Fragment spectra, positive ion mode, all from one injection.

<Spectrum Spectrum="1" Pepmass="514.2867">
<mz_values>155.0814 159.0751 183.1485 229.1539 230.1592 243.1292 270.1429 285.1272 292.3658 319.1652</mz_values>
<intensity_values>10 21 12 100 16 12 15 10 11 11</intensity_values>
<ion>"C7H11N2O2+" "" "C10H19N2O+" "C11H21N2O3+" "" "C6H19N4O6+" "" "C9H21N2O8+" "" "C17H23N2O4+ (C6H17N3O4 lost)"</ion>
</Spectrum>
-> Likely formula C23H39N5O8 ([M+H]+, ion C23H40N5O8+). A better scan would help confirm this. (p = 0.90). It comes off at 2.4 min.

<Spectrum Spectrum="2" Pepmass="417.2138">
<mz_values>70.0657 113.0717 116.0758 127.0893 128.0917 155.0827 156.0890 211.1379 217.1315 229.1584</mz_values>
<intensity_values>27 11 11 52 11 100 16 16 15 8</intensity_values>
<ion>"C4H8N+" "C5H9N2O+" "" "" "" "C7H11N2O2+" "" "C6H19N4O4+" "" "C16H21O+ (C5H8N4O4 lost)"</ion>
</Spectrum>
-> Likely formula C21H28N4O5 ([M+H]+, ion C21H29N4O5+). Likely class: Polypeptides. A better scan would help confirm this. (p = 0.85). It comes off at 2.4 min.
Structure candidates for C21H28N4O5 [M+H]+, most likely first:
  NCC(=O)N1CCCC1C(=O)NC(Cc1ccccc1)C(=O)N1CCCC1C(=O)O (in silico): 12%
  other: 88%

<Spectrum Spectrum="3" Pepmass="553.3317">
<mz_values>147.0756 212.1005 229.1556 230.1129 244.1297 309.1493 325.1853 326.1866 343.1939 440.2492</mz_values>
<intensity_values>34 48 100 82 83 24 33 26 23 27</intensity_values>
<ion>"C5H11N2O3+" "" "C11H21N2O3+" "C9H16N3O4+" "C10H18N3O4+" "C9H21N6O6+" "" "" "" ""</ion>
</Spectrum>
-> Likely formula C26H44N6O7 ([M+H]+, ion C26H45N6O7+). A better scan would help confirm this. (p = 0.75). It comes off at 2.3 min.
Structure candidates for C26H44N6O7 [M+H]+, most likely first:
  CC(C)CC(N)C(=O)N1CCCC1C(=O)NC(C(=O)N1CCCC1C(=O)NC(CCC(N)=O)C(=O)O)C(C)C: 27%
  CCC(C)C(N)C(=O)N1CCCC1C(=O)NC(C(=O)N1CCCC1C(=O)NC(CCC(N)=O)C(=O)O)C(C)C (in silico): 6%
  other: 67%

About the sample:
Source: Pseudomonas aeruginosa
MS platform: microTOF LC
Sample: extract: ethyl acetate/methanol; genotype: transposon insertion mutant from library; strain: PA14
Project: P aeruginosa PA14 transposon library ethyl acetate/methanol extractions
